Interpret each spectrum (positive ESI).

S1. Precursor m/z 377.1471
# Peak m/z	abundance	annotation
125.9995	0.051
149.0137	0.056
171.0995	0.049
172.0912	0.107
173.0947	0.061
195.1026	0.044	C11H15O3+ loss of C6H6N4O3
198.0589	0.049
200.0824	0.061	C11H10N3O+ loss of C6H11NO5
201.0390	0.044
214.0968	0.044	C12H12N3O+ loss of C5H9NO5
216.0374	0.064
216.0833	0.065
226.0877	0.052	C14H12NO2+ loss of C3H9N3O4
227.1071	0.049	C15H15O2+ loss of C2H6N4O4
228.0781	0.060
241.0839	0.043
243.0884	1.000
244.0924	0.092
245.0926	0.051
246.1103	0.080
255.1134	0.058	C15H15N2O2+ loss of C2H6N2O4
258.0964	0.061	C11H16NO6+ loss of C6H5N3
275.1012	0.048	C14H15N2O4+ loss of C3H6N2O2
285.1020	0.095
286.1090	0.058	C16H16NO4+ loss of CH5N3O2
287.1033	0.045	C15H15N2O4+ loss of C2H6N2O2
301.0787	0.053	C15H13N2O5+ loss of C2H8N2O
313.2092	0.051
331.2122	0.051
347.1102	0.054
375.1273	0.063
375.1634	0.042
377.1469	0.241	C17H21N4O6+ precursor
[M+H]+ of C17H20N4O6, probably Riboflavin, Cc1cc2nc3c(=O)[nH]c(=O)nc-3n(CC(O)C(O)C(O)CO)c2cc1C. Class: Pteridines and derivatives. Estimated probability 0.82. Elutes at 2.9 min.
Ranked candidates for C17H20N4O6 [M+H]+: Riboflavin, Cc1cc2nc3c(=O)[nH]c(=O)nc-3n(CC(O)C(O)C(O)CO)c2cc1C 0.82; Cc1cc2nc3[nH]c(=O)n(CC(O)C(O)C(O)CO)c(=O)c3nc2cc1C 0.06; Cc1ccc2c(nc3c(=O)[nH]c(=O)nc-3n2CC(O)C(O)C(O)CO)c1C 0.04; none of these 0.08

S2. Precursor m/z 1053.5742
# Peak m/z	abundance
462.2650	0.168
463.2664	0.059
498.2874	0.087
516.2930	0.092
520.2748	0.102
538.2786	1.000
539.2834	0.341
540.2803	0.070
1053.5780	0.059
Composition C52H90N2NaO14S2+; not identified further. Some main peaks are unassigned, so the spectrum may be mixed. Elutes at 3.8 min.

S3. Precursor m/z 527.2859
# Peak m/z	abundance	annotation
107.0900	0.046
135.1148	0.057
147.1197	0.079
148.0091	0.086
149.1343	0.283
159.1164	0.082	C12H15+
171.1183	0.059
187.1083	0.052
187.1539	0.040
189.1319	0.054
199.1508	0.069
211.1517	0.044
225.1588	0.043
233.1471	0.054
237.1466	0.047	C14H21O3+
251.1595	0.107
255.2114	0.108	C19H27+
269.2272	0.041	C20H29+
271.1997	0.082
273.2308	0.072
279.1931	0.079	C17H27O3+
279.2151	0.071	C14H31O5+
297.2251	0.191
315.2343	0.280	C21H31O2+
316.2349	0.077
333.1657	0.075	C19H25O5+ loss of C8H18O5
333.2427	1.000	C21H33O3+ loss of C6H10O7
334.2441	0.277
351.2113	0.056
Likely formula C27H42O10 ([M+H]+, ion C27H43O10+). Class: Steroids and steroid derivatives. A better scan would help confirm this. Estimated probability 0.82. Elutes at 4.0 min.
Ranked candidates for C27H42O10 [M+H]+: CC12CC(=O)C3C(CCC4CC(OC5OC(C(=O)O)C(O)C(O)C5O)CCC43C)C1CCC2C(O)CO 0.16; CC12CCC(O)CC1CCC1C2CCC2(C)C1CCC2(O)C(=O)COC1OC(C(=O)O)C(O)C(O)C1O 0.03; none of these 0.81

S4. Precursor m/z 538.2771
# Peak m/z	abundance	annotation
148.0072	1.000	C4H6NO3S+
150.0016	0.046
230.0431	0.049
335.2372	0.047
375.2319	0.122
376.2256	0.051
393.2406	0.173
394.2393	0.053
411.1675	0.077
411.2474	0.690
412.2540	0.248	C22H38NO4S+ loss of C4H7NaO3
413.2599	0.065
429.2587	0.679
430.2654	0.266	C22H40NO5S+ loss of C4H5NaO2
484.2394	0.090
500.2419	0.267
501.2513	0.092
502.2269	0.049
518.2539	0.215
519.2548	0.105
520.2587	0.047
536.2540	0.071
Best ion formula, uncertain: C26H45NNaO7S+. Estimated probability 0.54. Elutes at 4.0 min.

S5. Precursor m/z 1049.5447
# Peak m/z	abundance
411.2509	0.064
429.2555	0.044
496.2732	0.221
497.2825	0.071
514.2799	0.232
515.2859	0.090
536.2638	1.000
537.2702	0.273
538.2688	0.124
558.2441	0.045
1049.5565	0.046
Composition C52H86N2NaO14S2+; not identified further. Some main peaks are unassigned, so the spectrum may be mixed. Elutes at 4.1 min.

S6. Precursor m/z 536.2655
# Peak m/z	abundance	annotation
148.0076	1.000	C4H6NO3S+
208.0667	0.067
375.2267	0.118
393.2420	0.097
394.2520	0.056
395.2547	0.045
411.2466	0.511	C24H36NaO4+ loss of C2H7NO3S
412.2527	0.150
413.2507	0.066
429.2614	0.386
430.2679	0.074
484.2487	0.077
500.2421	0.214
501.2428	0.065
502.2608	0.140
503.2694	0.055
518.2547	0.125	C26H41NNaO6S+ loss of H2O
519.2567	0.042
520.2661	0.055
534.2198	0.070
Likely formula C26H43NO7S ([M+Na]+, ion C26H43NNaO7S+). Class: Steroids and steroid derivatives. Estimated probability 0.94. Elutes at 4.1 min.
Ranked candidates for C26H43NO7S [M+Na]+: 7-oxo-taurodeoxycholate, CC(CCC(=O)NCCS(=O)(=O)O)C1CCC2C3C(=O)CC4CC(O)CCC4(C)C3CC(O)C12C 0.26; none of these 0.74

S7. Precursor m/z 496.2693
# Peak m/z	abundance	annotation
126.0255	1.000
133.1012	0.208	C10H13+
145.1037	0.210	C8H17S+
147.1211	0.188	C8H19S+
157.1032	0.191	C9H17S+
159.1184	0.435	C9H19S+
163.1126	0.121	C11H15O+
173.1120	0.181
173.1316	0.172	C13H17+
189.1271	0.208	C13H17O+
197.1379	0.204
199.1517	0.256	C12H23S+
201.1340	0.163
203.1461	0.126	C11H23OS+
208.0624	0.796	C7H14NO4S+
209.1332	0.221	C16H17+
211.1468	0.192	C16H19+
213.1685	0.179	C13H25S+
216.1529	0.128
217.1608	0.163	C12H25OS+
223.1502	0.130	C14H23S+
225.1663	0.130	C14H25S+
227.1425	0.253	C16H19O+
255.1662	0.126
319.2423	0.174
333.2204	0.187	C24H29O+ loss of C2H13NO5S
335.2287	0.380
336.2325	0.164
337.2444	0.344
353.2464	0.195	C24H33O2+ loss of C2H9NO4S
355.2663	0.273	C21H39O2S+ loss of C5H3NO4
371.2566	0.324	C24H35O3+ loss of C2H7NO3S
372.2558	0.130
460.2521	0.249	C26H38NO4S+ loss of 2 H2O
462.2650	0.251
478.2702	0.161
Composition C26H42NO6S+; not identified further. Class: Steroids and steroid derivatives. Estimated probability 0.97. Elutes at 4.2 min.
Ranked candidates: CC(C=CC(=O)NCCS(=O)(=O)O)C1CCC2C3C(O)C(O)C4CC(O)CCC4(C)C3CCC12C as [M+H-H2O]+ 0.06; CC(CCC(=O)NCCS(=O)(=O)O)C1CCC2C3CCC4CC(=O)CCC4(C)C3=CC(O)C12C as [M+H]+ (in silico) 0.04; none of these 0.90

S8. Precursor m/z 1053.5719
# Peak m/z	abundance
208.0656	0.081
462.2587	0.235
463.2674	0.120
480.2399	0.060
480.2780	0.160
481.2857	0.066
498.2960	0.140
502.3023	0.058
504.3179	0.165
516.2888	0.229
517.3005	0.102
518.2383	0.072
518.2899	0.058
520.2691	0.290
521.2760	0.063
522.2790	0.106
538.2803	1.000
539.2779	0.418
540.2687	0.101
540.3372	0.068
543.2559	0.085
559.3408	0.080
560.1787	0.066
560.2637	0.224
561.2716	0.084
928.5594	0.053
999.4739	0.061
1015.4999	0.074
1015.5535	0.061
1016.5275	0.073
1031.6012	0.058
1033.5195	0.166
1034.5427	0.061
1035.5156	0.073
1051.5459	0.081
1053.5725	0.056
Composition C52H90N2NaO14S2+; not identified further. Some main peaks are unassigned, so the spectrum may be mixed. Elutes at 4.4 min.

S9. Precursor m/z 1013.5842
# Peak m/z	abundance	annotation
208.0658	0.156
337.2523	0.217
338.2542	0.060
462.2663	1.000
463.2697	0.300
464.2694	0.092	C22H42NO7S+
480.2777	0.275
481.2844	0.084
498.2892	0.263
499.2909	0.073
516.2959	0.308
517.2948	0.083
520.2710	0.146
Best ion formula, uncertain: C52H89N2O13S2+. This ion alone may not settle the call. Estimated probability 0.68. Elutes at 4.4 min.

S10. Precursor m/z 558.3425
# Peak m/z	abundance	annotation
126.0265	0.553
145.1021	0.180	C11H13+
147.1211	0.163	C8H19S+
157.1032	0.091	C9H17S+
159.1194	0.384	C9H19S+
161.1375	0.355
171.1197	0.228	C10H19S+
173.1378	0.175
175.1519	0.094	C10H23S+
185.1332	0.200	C14H17+
187.1500	0.124	C11H23S+
199.1510	0.285	C12H23S+
201.1625	0.154	C15H21+
205.1629	0.098	C11H25OS+
208.0646	0.091	C7H14NO4S+
213.1654	0.262
222.0807	0.124	C8H16NO4S+
227.1798	0.185	C17H23+
241.1991	0.124	C15H29S+
250.1113	0.484	C10H20NO4S+
253.1990	0.162	C16H29S+
254.2040	0.091
255.2132	0.231	C16H31S+
281.2284	0.106
297.2224	0.149
361.2905	0.135
379.2956	0.487	C27H39O+ loss of C2H13NO6S
380.3051	0.144
396.2203	0.107	C21H34NO4S+ loss of C8H18O3
397.3132	0.111
422.2392	0.127
462.2623	0.104
480.2831	0.098
504.3126	1.000	C29H46NO4S+ loss of 3 H2O
505.3216	0.339
506.3102	0.112	C25H48NO7S+ loss of C4H4
Tentatively CC(CCCC(C)C1CCC2C3C(O)CC4CC(O)CCC4(C)C3CC(O)C12C)C(=O)NCCS(=O)(=O)O or a related isomer (C29H51NO7S, [M+H]+). Class: Steroids and steroid derivatives. Estimated probability 0.51. Elutes at 4.4 min.
Ranked candidates for C29H51NO7S [M+H]+: CC(CCCC(C)C1CCC2C3C(O)CC4CC(O)CCC4(C)C3CC(O)C12C)C(=O)NCCS(=O)(=O)O 0.27; CC(CCCC(C)C1C(O)CC2C3C(O)CC4CC(O)CCC4(C)C3CCC21C)C(=O)NCCS(=O)(=O)O (in silico) 0.06; CC(CCCC(C)C1CCC2C3C(O)CC4CC(O)CC(O)C4(C)C3CCC12C)C(=O)NCCS(=O)(=O)O 0.05; none of these 0.62

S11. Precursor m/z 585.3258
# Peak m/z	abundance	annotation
141.0250	0.045
213.1677	0.111
254.2035	0.143
255.2108	0.317	C19H27+
256.2148	0.080
337.2533	0.140
338.2519	0.048
355.2612	1.000	C24H35O2+
356.2648	0.300
373.2716	0.068	C24H37O3+
[M+H]+ of C30H48O11; probably Cholic acid glucuronide, CC(CCC(=O)O)C1CCC2C3C(O)CC4CC(OC5OC(C(=O)O)C(O)C(O)C5O)CCC4(C)C3CC(O)C12C or a near isomer. Estimated probability 0.89. Elutes at 4.5 min.

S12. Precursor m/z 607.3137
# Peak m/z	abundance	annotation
199.0220	0.055
265.0733	0.048
337.2449	0.061
355.2646	0.059	C24H35O2+
413.2676	0.083
431.2781	1.000
432.2781	0.244
554.2185	0.056
Best ion formula, uncertain: C33H43N4O7+. Class: Tetrapyrroles and derivatives. A better scan would help confirm this. Estimated probability 0.83. Elutes at 4.5 min.

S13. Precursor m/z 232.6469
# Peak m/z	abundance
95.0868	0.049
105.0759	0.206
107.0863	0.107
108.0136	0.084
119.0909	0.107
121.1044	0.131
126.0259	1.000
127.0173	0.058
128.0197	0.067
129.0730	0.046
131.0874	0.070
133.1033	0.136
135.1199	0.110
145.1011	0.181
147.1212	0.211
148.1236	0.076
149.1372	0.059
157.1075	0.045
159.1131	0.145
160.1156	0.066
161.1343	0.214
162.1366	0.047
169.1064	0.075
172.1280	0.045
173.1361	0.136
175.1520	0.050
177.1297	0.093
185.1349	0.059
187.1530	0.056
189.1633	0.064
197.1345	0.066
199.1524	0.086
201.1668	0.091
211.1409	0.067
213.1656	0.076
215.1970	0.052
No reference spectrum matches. No formula scored well. Elutes at 4.6 min.

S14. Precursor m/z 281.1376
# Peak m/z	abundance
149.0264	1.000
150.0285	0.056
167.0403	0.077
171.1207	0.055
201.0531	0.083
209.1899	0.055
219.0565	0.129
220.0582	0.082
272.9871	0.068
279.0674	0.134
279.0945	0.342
Best ion formula, uncertain: C15H21O5+. A better scan would help confirm this. Some main peaks are unassigned, so the spectrum may be mixed. Elutes at 4.7 min.

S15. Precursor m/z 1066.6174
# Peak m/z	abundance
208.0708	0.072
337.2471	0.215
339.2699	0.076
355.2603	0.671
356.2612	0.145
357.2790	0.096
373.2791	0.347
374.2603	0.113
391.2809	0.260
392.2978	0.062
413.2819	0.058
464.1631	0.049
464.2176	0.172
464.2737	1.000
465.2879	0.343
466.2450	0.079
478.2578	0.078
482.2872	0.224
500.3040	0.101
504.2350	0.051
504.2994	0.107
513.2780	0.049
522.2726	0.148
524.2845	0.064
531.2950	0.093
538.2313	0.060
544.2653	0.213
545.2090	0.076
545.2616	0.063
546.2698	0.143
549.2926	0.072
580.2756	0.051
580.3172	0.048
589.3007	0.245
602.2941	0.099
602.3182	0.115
Composition C54H97O16S2+; not identified further. The selected precursor is its M+1 isotope peak. Estimated probability 0.95. Elutes at 4.8 min.

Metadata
Source given for the study: animalia
MS platform: maXis
Preparation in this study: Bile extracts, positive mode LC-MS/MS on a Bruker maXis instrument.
Material: bile
Method: positive mode LC-MS/MS, maXis
Dataset: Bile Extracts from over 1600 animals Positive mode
